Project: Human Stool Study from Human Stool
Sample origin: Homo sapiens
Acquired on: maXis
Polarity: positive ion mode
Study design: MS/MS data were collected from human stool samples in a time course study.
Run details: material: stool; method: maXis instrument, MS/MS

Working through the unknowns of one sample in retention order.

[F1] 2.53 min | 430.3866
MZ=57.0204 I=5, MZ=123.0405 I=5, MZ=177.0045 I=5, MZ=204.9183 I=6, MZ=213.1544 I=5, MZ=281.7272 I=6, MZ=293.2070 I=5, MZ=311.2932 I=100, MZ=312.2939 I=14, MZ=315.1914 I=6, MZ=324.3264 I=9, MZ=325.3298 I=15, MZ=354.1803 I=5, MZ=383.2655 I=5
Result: Candidate ion formulas, none certain: C25H52NO4+, score 0.16.

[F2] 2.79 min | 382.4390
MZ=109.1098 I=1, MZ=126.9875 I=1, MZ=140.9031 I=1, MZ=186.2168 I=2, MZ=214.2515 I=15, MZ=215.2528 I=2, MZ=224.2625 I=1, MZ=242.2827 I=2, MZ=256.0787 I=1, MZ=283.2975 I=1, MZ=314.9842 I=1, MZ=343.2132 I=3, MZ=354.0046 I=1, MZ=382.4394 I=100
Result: Tentative composition C26H56N+. Confidence 0.54.
Chance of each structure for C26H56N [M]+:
Didodecyl-dimethylammonium, CCCCCCCCCCCC[N+](C)(C)CCCCCCCCCCCC (32%)
other (68%)
Annotated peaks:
382.4394 precursor
242.2827 C16H36N+
214.2515 C14H32N+

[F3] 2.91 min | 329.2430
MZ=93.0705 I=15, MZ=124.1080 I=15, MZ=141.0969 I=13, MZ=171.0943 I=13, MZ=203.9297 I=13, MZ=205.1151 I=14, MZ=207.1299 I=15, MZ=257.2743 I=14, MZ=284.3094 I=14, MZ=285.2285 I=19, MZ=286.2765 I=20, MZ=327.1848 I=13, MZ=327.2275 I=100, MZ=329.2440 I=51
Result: By mass alone: 93.0705 C7H9+. Candidate ion formulas, none certain: C17H33N2O4+, score 0.10.

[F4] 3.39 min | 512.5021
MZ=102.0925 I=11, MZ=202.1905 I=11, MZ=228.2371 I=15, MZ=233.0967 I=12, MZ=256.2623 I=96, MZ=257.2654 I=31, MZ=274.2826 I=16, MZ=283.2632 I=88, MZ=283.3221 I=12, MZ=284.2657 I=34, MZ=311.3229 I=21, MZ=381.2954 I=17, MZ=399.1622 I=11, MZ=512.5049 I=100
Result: Tentative composition C32H66NO3+. Confidence 0.57.
Annotated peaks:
512.5049 precursor
283.2632 C18H35O2+
256.2623 C16H34NO+
102.0925 C5H12NO+

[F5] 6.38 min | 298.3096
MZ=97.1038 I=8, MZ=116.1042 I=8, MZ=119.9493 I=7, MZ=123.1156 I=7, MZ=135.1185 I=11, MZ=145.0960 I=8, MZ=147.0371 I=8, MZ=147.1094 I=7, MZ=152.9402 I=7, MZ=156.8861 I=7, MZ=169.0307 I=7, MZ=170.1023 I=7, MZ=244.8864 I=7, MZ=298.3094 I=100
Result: Tentative composition C19H40NO+.

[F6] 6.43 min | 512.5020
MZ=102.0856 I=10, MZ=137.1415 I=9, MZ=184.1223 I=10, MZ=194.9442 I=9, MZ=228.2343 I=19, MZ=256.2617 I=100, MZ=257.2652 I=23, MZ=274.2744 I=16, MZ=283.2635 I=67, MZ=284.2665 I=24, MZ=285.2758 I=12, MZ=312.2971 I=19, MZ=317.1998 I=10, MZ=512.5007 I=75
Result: Tentative composition C32H66NO3+. Confidence 0.58.
Annotated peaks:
512.5007 precursor
285.2758 C18H37O2+
283.2635 C18H35O2+
274.2744 C16H36NO2+
256.2617 C16H34NO+
228.2343 C14H30NO+

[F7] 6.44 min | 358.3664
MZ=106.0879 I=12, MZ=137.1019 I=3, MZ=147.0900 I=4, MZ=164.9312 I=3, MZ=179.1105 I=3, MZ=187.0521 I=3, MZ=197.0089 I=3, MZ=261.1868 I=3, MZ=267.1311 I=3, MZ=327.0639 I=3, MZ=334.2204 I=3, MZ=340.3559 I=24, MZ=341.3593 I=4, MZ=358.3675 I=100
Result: Tentative composition C22H48NO2+.

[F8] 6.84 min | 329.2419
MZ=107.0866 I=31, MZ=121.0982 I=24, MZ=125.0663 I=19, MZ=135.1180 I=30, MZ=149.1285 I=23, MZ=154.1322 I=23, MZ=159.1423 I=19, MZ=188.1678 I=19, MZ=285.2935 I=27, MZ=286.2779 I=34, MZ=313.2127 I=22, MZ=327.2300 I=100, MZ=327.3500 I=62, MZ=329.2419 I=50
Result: By mass alone: 135.1180 C10H15+, 107.0866 C8H11+.

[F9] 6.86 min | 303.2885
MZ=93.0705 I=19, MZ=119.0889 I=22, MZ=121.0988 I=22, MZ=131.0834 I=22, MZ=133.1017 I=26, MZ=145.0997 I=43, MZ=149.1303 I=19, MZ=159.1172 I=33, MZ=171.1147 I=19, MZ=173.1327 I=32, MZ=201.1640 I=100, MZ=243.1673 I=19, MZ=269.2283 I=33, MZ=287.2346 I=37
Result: By mass alone: 93.0705 C7H9+.

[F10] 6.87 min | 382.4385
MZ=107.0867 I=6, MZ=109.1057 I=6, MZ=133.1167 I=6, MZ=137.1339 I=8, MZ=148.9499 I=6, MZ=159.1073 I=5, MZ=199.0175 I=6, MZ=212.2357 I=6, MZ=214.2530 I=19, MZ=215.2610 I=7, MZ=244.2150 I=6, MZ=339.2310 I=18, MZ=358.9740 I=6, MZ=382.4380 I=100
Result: By mass alone: 137.1339 C10H17+, 107.0867 C8H11+.

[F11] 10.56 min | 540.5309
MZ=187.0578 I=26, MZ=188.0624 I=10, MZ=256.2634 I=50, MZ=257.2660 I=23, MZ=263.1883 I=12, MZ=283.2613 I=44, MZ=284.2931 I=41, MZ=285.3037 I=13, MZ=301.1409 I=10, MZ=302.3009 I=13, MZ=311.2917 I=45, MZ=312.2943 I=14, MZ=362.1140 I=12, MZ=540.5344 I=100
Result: Candidate ion formulas, none certain: C34H70NO3+, score 0.25.

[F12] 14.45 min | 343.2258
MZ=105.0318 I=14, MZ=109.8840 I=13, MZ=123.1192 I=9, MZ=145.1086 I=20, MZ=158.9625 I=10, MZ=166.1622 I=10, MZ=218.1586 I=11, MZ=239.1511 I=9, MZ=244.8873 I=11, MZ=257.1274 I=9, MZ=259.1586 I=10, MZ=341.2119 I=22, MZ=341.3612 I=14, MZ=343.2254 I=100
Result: Tentative composition C22H31O3+.

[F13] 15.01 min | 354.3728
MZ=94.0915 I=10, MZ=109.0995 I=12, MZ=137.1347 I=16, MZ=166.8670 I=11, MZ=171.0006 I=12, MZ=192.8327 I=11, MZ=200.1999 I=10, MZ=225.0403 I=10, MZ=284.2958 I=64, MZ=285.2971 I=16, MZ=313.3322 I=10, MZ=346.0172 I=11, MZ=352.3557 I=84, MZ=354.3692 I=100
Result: Tentative composition C23H48NO+.

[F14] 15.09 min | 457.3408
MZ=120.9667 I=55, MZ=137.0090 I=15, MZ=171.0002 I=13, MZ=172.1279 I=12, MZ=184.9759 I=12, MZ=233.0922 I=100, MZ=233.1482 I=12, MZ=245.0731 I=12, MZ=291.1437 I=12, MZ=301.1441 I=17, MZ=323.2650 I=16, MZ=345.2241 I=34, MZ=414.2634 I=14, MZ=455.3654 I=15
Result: [M+Na]+ of C24H51O4P; best candidate, uncertain: Tris(2-ethylhexyl)phosphate, CCCCC(CC)COP(=O)(OCC(CC)CCCC)OCC(CC)CCCC. Much of the strong signal is not assigned to this ion.

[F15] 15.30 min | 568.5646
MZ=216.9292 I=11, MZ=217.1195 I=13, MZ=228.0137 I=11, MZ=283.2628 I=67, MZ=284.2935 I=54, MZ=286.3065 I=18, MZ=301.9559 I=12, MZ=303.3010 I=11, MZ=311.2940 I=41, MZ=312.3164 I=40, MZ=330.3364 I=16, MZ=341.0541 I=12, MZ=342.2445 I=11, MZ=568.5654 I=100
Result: Tentative composition C36H74NO3+.
